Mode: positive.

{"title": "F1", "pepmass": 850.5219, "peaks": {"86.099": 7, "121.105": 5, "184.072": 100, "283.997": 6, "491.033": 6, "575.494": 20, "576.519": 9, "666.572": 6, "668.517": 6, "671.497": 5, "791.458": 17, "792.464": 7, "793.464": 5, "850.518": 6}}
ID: Ion formula probably C46H77NO11P+. Estimated probability 0.75. Eluted at 8.8 min.
Assigned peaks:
  283.997: C10H7NO7P+
  576.519: C33H70NO6+
  850.518: precursor

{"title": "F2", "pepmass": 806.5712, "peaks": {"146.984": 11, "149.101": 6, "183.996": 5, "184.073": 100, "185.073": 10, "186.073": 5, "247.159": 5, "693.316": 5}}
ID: Likely formula C46H80NO8P ([M+H]+, ion C46H81NO8P+). Likely class: Glycerophospholipids. Estimated probability 0.89. Eluted at 11.5 min.
Assigned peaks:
  146.984: C4H4O4P+

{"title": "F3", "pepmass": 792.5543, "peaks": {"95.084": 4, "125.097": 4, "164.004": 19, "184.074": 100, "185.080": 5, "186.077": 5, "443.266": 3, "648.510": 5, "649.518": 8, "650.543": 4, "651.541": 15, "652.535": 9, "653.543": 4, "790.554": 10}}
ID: Ion formula probably C43H80NNaO8P+. This spectrum alone may not be enough to confirm it. Estimated probability 0.61. Eluted at 10.1 min.
Assigned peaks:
  125.097: C8H13O+
  652.535: C37H76NNaO4P+

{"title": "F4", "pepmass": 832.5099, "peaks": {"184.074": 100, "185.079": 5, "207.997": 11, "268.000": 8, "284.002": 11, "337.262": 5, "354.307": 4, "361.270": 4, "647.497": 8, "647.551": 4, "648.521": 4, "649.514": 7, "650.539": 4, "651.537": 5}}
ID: Likely formula C46H74NO10P ([M+H]+, ion C46H75NO10P+). Estimated probability 0.73. Eluted at 9.7 min.
Assigned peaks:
  268.000: C10H7NO6P+
  651.537: C43H71O4+

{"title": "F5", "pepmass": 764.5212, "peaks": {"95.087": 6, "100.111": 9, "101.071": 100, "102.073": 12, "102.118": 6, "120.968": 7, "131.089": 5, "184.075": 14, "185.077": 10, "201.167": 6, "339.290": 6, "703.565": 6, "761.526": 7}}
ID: Ion formula probably C43H75NO8P+. A better scan would help confirm this. Much of the strong signal is not assigned to this ion. Eluted at 11.7 min.

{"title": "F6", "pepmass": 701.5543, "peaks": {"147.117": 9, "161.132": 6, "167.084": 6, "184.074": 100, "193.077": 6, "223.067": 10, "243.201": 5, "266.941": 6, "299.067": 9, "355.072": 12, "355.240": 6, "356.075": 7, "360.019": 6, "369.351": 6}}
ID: Likely formula C39H77N2O6P ([M+H]+, ion C39H78N2O6P+). A better scan would help confirm this. Estimated probability 0.80. Eluted at 10.1 min.
Assigned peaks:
  147.117: C11H15+
  161.132: C12H17+
  369.351: C27H45+

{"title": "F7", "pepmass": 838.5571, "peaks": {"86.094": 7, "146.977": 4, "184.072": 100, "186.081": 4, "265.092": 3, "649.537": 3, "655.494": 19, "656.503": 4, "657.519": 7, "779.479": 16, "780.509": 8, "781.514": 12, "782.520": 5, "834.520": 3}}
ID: Ion formula probably C46H81NO10P+. Estimated probability 0.78. Eluted at 9.4 min.
Assigned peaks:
  779.479: C43H72O10P+
  780.509: C43H75NO9P+

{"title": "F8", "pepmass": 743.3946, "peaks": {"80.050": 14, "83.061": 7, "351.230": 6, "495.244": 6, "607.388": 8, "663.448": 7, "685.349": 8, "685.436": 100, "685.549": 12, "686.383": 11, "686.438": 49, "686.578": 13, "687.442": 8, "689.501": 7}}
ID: Small ions: 83.061 C4H7N2+, 80.050 C5H6N+. Eluted at 11.8 min.

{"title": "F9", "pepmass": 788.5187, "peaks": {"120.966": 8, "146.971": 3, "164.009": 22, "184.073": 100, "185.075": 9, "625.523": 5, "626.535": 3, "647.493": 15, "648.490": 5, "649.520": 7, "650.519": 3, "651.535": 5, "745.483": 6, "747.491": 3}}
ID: Ion formula probably C43H76NNaO8P+. Likely class: Glycerophospholipids. Estimated probability 0.59. Eluted at 9.8 min.
Assigned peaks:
  651.535: C41H72NaO4+

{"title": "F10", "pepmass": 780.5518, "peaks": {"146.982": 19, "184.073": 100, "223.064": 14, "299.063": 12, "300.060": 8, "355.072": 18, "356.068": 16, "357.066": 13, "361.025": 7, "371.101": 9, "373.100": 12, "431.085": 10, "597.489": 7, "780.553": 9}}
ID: Likely formula C44H78NO8P ([M+H]+, ion C44H79NO8P+). Estimated probability 0.83. Eluted at 10.2 min.
Assigned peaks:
  300.060: C12H15NO6P+
  371.101: C20H20O5P+
  780.553: precursor

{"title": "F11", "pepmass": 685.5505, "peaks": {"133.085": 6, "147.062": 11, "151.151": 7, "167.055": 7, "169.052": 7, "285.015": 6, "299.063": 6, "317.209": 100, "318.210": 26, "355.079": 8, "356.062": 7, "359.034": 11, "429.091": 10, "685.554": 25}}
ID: Likely formula C45H74O3 ([M+Na]+, ion C45H74NaO3+). Likely class: Steroids and steroid derivatives. A better scan would help confirm this. Estimated probability 0.76. Eluted at 12.3 min.

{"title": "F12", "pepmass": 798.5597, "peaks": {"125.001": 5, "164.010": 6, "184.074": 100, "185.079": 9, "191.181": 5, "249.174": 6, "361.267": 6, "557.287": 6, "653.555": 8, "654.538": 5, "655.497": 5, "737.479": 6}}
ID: Likely formula C44H80NO9P ([M+H]+, ion C44H81NO9P+). Estimated probability 0.81. Eluted at 9.7 min.
Assigned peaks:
  164.010: C4H7NO4P+
  557.287: C28H46O9P+

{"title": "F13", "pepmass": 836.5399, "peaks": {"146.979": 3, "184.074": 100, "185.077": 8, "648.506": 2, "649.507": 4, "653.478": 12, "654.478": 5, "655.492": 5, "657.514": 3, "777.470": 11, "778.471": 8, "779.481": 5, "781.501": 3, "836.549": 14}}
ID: Tentatively CCCc1oc(CCCCCCCCC(=O)OCC(COP(=O)([O-])OCC[N+](C)(C)C)OC(=O)CCCC=CCC=CCC=CCC=CCCCCCO)c(C)c1C or a related isomer (C46H78NO10P, [M+H]+). Estimated probability 0.51. Eluted at 8.8 min.
Assigned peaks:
  777.470: C43H70O10P+
  779.481: C43H72O10P+
  836.549: precursor

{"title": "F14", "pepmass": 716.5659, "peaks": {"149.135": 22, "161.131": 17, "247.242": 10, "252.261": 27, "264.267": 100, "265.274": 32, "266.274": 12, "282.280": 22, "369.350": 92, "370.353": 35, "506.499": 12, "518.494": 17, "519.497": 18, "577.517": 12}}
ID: Ion formula probably C40H78NO9+. Estimated probability 0.68. Eluted at 10.4 min.
Assigned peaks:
  161.131: C12H17+
  247.242: C18H31+
  264.267: C18H34N+
  282.280: C18H36NO+
  369.350: C27H45+
  518.494: C34H64NO2+
  577.517: C37H69O4+

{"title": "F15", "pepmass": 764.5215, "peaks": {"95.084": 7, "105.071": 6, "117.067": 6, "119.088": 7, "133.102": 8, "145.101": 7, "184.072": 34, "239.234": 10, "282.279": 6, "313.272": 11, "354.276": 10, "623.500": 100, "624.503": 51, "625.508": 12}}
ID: The ion is C43H75NO8P+. Eluted at 8.4 min.

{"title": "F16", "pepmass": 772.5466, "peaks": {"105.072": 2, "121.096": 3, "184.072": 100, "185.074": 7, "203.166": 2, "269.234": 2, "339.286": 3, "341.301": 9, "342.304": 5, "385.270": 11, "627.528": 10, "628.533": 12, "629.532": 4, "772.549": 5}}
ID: A weak lead: PC 34:3;O, C42H78NO9P, [M+H]+. Estimated probability 0.61. Eluted at 9.6 min.

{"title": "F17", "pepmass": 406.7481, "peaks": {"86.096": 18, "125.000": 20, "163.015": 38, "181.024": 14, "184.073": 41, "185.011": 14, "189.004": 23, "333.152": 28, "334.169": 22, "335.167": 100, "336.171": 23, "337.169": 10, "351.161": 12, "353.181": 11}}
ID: Small ions: 86.096 C5H12N+. Eluted at 13.4 min.

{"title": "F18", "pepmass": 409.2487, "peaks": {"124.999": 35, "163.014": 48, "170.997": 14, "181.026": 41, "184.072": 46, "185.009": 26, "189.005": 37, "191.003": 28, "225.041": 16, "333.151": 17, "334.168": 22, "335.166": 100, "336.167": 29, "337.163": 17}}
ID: Not annotated. Eluted at 13.4 min.

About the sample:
Organism or sample type: Mus musculus
Instrument: maXis
Study design: Blood samples from antibiotic-treated mice were profiled by mass spectrometry.
Method: maXis qTOF
Material: blood
Data set: Antibiotic Mice blood 2.11.19
Keywords: antibiotics
Repository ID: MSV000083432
